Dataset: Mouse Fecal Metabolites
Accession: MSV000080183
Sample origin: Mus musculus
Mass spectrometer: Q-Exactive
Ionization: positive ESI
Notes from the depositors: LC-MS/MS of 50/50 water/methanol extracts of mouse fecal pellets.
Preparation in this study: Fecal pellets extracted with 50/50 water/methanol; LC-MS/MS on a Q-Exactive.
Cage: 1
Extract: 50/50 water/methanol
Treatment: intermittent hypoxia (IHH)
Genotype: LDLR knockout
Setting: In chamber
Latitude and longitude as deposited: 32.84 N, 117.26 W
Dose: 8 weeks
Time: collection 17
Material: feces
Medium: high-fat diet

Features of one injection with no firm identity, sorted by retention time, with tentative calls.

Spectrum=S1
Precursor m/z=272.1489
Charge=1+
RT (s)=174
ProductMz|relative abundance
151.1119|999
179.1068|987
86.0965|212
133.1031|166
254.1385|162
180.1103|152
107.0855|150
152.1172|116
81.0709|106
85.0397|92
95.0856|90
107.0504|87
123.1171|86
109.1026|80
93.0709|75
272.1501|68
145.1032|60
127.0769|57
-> Ion C13H22NO5+, likely [M+H]+ of C13H21NO5; structure open.
Peaks:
m/z 81.0709 C6H9+
m/z 86.0965 C5H12N+
m/z 93.0709 C7H9+
m/z 95.0856 C7H11+
m/z 107.0855 C8H11+
m/z 123.1171 C9H15+
m/z 151.1119 C10H15O+
m/z 179.1068 C11H15O2+ (loss of C2H7NO3)
m/z 254.1385 C13H20NO4+ (loss of H2O)
m/z 272.1501 C13H22NO5+ precursor

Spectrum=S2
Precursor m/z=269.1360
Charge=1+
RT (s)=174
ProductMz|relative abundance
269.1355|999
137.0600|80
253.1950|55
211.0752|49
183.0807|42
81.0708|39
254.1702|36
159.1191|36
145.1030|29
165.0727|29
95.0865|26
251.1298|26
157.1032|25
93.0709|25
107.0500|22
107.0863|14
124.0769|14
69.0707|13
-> Ion C12H22NaO5+, likely [M+Na]+ of C12H22O5; structure open.

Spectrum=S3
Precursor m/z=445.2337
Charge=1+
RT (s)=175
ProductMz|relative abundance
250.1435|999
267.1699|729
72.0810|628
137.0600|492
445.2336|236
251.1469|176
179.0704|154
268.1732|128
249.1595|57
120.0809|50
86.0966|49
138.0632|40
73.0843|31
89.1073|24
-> Tentatively JBIR-94, COc1cc(CCC(=O)NCCCCNC(=O)CCc2ccc(O)c(OC)c2)ccc1O (C24H32N2O6, [M+H]+).
Peaks:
m/z 72.0810 C4H10N+
m/z 86.0966 C5H12N+
m/z 120.0809 C8H10N+
m/z 137.0600 C8H9O2+
m/z 179.0704 C10H11O3+
m/z 249.1595 C14H21N2O2+
m/z 250.1435 C14H20NO3+
m/z 267.1699 C14H23N2O3+
m/z 445.2336 C24H33N2O6+ precursor
Possible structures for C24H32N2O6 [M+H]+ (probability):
JBIR-94, COc1cc(CCC(=O)NCCCCNC(=O)CCc2ccc(O)c(OC)c2)ccc1O: 70%
not listed: 30%

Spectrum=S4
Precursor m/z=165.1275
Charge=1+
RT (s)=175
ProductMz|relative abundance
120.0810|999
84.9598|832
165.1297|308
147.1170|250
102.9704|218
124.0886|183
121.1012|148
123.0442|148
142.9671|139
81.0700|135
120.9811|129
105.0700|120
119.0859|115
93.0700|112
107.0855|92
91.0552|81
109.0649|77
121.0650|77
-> Precursor loses H2O to 147.1170, C2H6O to 119.0859. Fragments with one fitting formula: 147.1170 C11H15+, 121.1012 C9H13+, 120.0810 C8H10N+, 119.0859 C9H11+, 107.0855 C8H11+, 105.0700 C8H9+, 93.0700 C7H9+, 91.0552 C7H7+, 81.0700 C6H9+.

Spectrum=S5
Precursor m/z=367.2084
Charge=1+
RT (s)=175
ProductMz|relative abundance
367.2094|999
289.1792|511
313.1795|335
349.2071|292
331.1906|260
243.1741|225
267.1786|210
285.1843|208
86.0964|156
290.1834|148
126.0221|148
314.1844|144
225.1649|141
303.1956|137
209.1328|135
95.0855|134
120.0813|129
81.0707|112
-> Fragments with one fitting formula: 120.0813 C8H10N+, 95.0855 C7H11+, 86.0964 C5H12N+, 81.0707 C6H9+.

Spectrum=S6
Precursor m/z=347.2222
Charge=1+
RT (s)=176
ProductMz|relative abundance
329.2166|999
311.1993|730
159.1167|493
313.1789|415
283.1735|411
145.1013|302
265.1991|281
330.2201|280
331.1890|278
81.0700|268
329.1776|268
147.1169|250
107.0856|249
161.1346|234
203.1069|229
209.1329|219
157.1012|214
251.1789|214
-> Ion formula C21H31O4+; adduct and structure open.
Peaks:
m/z 81.0700 C6H9+
m/z 107.0856 C8H11+
m/z 145.1013 C11H13+
m/z 147.1169 C11H15+
m/z 157.1012 C12H13+
m/z 159.1167 C12H15+
m/z 203.1069 C13H15O2+
m/z 251.1789 C19H23+ (loss of C2H8O4)
m/z 311.1993 C21H27O2+ (loss of 2 H2O)
m/z 313.1789 C20H25O3+ (loss of CH6O)
m/z 331.1890 C20H27O4+ (loss of CH4)

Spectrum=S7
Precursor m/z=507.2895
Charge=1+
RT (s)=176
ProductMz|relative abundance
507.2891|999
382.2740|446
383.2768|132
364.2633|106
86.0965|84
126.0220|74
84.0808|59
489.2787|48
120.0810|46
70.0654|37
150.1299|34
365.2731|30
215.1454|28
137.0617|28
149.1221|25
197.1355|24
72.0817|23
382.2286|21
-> Precursor loses H2O to 489.2787. Fragments with one fitting formula: 120.0810 C8H10N+, 86.0965 C5H12N+, 84.0808 C5H10N+, 72.0817 C4H10N+, 70.0654 C4H8N+.

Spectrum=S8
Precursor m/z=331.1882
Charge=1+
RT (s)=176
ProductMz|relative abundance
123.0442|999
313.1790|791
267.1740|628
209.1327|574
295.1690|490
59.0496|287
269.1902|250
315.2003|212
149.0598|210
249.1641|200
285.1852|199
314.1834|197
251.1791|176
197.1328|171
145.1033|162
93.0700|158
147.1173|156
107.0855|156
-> Precursor loses H2O to 313.1790. Fragments with one fitting formula: 147.1173 C11H15+, 107.0855 C8H11+, 93.0700 C7H9+, 59.0496 C3H7O+.

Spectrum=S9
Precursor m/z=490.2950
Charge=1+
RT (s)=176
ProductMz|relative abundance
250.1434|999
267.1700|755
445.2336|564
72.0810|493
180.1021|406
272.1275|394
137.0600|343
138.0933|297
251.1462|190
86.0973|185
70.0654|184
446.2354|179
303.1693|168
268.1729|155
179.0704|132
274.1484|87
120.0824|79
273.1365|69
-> Best ion formula, uncertain: C26H40N3O6+.
Peaks:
m/z 70.0654 C4H8N+
m/z 72.0810 C4H10N+
m/z 86.0973 C5H12N+
m/z 137.0600 C8H9O2+
m/z 179.0704 C10H11O3+
m/z 180.1021 C10H14NO2+
m/z 250.1434 C14H20NO3+
m/z 267.1700 C14H23N2O3+
m/z 272.1275 C16H18NO3+
m/z 303.1693 C17H23N2O3+
m/z 445.2336 C24H33N2O6+ (loss of C2H7N)

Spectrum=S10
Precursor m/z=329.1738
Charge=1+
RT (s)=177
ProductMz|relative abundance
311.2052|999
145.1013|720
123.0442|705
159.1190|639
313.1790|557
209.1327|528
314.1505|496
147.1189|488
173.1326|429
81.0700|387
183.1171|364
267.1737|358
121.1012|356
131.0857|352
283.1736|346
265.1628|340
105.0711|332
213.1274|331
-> Precursor loses C6H10O4 to 183.1171. Fragments with one fitting formula: 173.1326 C13H17+, 145.1013 C11H13+, 131.0857 C10H11+, 121.1012 C9H13+, 81.0700 C6H9+.

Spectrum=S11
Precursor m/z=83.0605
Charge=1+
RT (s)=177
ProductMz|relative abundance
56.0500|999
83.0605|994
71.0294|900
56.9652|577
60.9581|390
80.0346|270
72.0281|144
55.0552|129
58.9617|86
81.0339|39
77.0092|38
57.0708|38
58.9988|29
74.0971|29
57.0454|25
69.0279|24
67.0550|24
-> Ion formula C4H7N2+; adduct and structure open. A better scan would help confirm this. Much of the strong signal is not assigned to this ion.

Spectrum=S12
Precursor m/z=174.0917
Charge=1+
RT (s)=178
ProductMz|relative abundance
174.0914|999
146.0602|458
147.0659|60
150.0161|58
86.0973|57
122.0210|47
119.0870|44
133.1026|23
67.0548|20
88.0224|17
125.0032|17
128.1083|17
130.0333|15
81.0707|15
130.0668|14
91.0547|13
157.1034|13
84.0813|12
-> Ion C11H12NO+, likely [M+H]+ of C11H11NO; structure open.
Peaks:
m/z 67.0548 C5H7+
m/z 146.0602 C9H8NO+ (loss of C2H4)
m/z 174.0914 C11H12NO+ precursor

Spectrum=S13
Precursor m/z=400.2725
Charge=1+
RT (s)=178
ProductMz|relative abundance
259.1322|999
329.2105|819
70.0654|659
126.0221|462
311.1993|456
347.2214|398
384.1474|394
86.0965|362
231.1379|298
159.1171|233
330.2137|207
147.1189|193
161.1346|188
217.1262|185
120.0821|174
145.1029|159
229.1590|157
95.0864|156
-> Fragments with one fitting formula: 159.1171 C12H15+, 95.0864 C7H11+, 86.0965 C5H12N+, 70.0654 C4H8N+.

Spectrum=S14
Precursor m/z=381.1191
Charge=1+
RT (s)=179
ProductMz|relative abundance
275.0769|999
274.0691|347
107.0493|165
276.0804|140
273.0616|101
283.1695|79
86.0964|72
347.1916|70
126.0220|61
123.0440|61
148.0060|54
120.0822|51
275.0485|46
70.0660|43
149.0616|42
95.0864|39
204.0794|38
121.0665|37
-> Best ion formula, uncertain: C19H17N4O5+.
Peaks:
m/z 70.0660 C4H8N+
m/z 107.0493 C7H7O+
m/z 123.0440 C7H7O2+
m/z 273.0616 C12H9N4O4+
m/z 274.0691 C12H10N4O4+•
m/z 275.0769 C12H11N4O4+

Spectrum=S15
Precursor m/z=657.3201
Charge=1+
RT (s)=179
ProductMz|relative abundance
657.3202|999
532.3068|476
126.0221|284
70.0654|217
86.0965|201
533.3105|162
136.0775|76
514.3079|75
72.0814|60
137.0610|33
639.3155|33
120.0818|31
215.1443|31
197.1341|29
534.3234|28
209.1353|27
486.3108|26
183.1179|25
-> Fragments with one fitting formula: 120.0818 C8H10N+, 86.0965 C5H12N+, 72.0814 C4H10N+, 70.0654 C4H8N+.

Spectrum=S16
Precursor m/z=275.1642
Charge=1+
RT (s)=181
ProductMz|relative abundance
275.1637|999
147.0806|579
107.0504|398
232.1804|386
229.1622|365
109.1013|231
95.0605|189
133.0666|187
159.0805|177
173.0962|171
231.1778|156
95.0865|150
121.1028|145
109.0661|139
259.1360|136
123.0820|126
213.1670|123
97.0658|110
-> Ion formula C17H23O3+; adduct and structure open. A better scan would help confirm this.

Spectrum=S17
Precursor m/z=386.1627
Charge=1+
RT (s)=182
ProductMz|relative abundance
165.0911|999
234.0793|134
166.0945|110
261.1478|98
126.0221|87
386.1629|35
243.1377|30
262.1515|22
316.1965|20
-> Tentatively alpha-CEHC taurine, Cc1c(C)c2c(c(C)c1O)CCC(C)(CCC(=O)NCCS(=O)(=O)O)O2 (C18H27NO6S, [M+H]+).
Peaks:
m/z 126.0221 C2H8NO3S+
m/z 165.0911 C10H13O2+
m/z 234.0793 C9H16NO4S+
m/z 261.1478 C16H21O3+
m/z 386.1629 C18H28NO6S+ precursor
Possible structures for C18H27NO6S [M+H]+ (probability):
alpha-CEHC taurine, Cc1c(C)c2c(c(C)c1O)CCC(C)(CCC(=O)NCCS(=O)(=O)O)O2: 68%
not listed: 32%

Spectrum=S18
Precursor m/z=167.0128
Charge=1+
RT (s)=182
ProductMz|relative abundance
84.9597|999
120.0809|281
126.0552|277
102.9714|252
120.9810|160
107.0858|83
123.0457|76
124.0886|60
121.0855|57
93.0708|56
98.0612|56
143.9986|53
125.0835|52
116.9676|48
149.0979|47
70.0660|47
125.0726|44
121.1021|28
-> Reads as calcium adduct ion (CaC5H7N2O2+). A better scan would help confirm this.

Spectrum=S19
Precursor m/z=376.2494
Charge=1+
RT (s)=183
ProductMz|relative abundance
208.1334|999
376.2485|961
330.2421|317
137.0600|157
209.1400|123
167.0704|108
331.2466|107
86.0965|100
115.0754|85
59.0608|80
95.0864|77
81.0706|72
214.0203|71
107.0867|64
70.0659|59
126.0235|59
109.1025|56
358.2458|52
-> Ion C22H34NO4+, likely [M+H]+ of C22H33NO4; structure open.
Peaks:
m/z 70.0659 C4H8N+
m/z 81.0706 C6H9+
m/z 86.0965 C5H12N+
m/z 95.0864 C7H11+
m/z 115.0754 C6H11O2+
m/z 137.0600 C8H9O2+
m/z 167.0704 C9H11O3+
m/z 208.1334 C12H18NO2+
m/z 209.1400 C12H19NO2+•
m/z 330.2421 C21H32NO2+ (loss of CH2O2)
m/z 376.2485 C22H34NO4+ precursor
Possible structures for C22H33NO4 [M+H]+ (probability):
CC1(C(=O)O)CCCC2(C)C1CCC1(C)C3=C(CCC12)CN(CCO)C3=O (in silico): 12%
CC1(C(=O)O)CCCC2(C)C1CCC1(C)C3=C(CCC12)C(=O)N(CCO)C3 (in silico): 3%
not listed: 85%

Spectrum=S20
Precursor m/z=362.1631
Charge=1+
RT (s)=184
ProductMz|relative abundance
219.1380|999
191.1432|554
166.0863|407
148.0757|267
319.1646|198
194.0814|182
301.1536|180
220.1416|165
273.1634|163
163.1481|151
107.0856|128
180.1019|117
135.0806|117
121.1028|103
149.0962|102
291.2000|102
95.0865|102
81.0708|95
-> Best ion formula, uncertain: C16H28NO6S+. Another ion of the same compound would help confirm this.
Peaks:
m/z 81.0708 C6H9+
m/z 95.0865 C7H11+
m/z 107.0856 C8H11+
m/z 135.0806 C9H11O+
m/z 148.0757 C9H10NO+
m/z 149.0962 C10H13O+
m/z 163.1481 C12H19+
m/z 166.0863 C9H12NO2+
m/z 180.1019 C10H14NO2+
m/z 191.1432 C13H19O+
m/z 194.0814 C10H12NO3+
m/z 219.1380 C14H19O2+
m/z 301.1536 C14H23NO6+•

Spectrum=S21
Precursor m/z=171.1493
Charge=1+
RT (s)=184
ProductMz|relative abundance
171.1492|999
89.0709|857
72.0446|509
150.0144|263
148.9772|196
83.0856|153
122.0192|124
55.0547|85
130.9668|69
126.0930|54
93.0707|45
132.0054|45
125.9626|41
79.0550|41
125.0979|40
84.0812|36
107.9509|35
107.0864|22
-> Tentatively 3-Cyclohexyl-1,1-dimethylurea, CN(C)C(=O)NC1CCCCC1 (C9H18N2O, [M+H]+).
Peaks:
m/z 55.0547 C4H7+
m/z 72.0446 C3H6NO+ (loss of C6H13N)
m/z 79.0550 C6H7+ (loss of C3H12N2O)
m/z 83.0856 C6H11+ (loss of C3H8N2O)
m/z 84.0812 C5H10N+ (loss of C4H9NO)
m/z 89.0709 C3H9N2O+ (loss of C6H10)
m/z 93.0707 C7H9+ (loss of C2H10N2O)
m/z 171.1492 C9H19N2O+ precursor
Possible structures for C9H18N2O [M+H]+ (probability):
3-Cyclohexyl-1,1-dimethylurea, CN(C)C(=O)NC1CCCCC1: 62%
not listed: 38%

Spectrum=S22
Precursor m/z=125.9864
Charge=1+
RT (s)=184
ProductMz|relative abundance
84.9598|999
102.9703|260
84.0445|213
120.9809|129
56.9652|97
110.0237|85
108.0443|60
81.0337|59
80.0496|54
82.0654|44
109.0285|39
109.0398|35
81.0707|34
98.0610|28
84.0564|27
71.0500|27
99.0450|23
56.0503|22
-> Reads as calcium adduct ion (CaC3H4NO2+).

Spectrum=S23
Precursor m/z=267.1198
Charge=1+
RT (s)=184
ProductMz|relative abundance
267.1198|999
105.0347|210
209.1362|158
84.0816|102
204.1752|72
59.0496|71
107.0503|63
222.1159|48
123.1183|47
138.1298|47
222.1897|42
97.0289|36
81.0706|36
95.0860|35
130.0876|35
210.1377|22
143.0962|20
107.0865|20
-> Fragments with one fitting formula: 107.0865 C8H11+, 97.0289 C5H5O2+, 95.0860 C7H11+, 81.0706 C6H9+, 59.0496 C3H7O+.

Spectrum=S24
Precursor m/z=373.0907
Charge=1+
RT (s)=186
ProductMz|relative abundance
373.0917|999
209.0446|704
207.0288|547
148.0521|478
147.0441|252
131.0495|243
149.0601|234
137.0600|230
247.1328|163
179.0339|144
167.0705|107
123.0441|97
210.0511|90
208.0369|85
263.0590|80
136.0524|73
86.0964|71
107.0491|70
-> Fragments with one fitting formula: 86.0964 C5H12N+. Ranked ion formulas (unconfirmed): C13H18N4O7P+ 0.11.

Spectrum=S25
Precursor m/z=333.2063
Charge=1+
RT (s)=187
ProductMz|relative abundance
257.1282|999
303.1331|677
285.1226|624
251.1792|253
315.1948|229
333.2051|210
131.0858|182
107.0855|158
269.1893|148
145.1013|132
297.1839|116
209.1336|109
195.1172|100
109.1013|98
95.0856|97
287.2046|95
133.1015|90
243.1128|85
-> Ion C20H29O4+, likely [M+H]+ of C20H28O4; structure open. Much of the strong signal is not assigned to this ion.
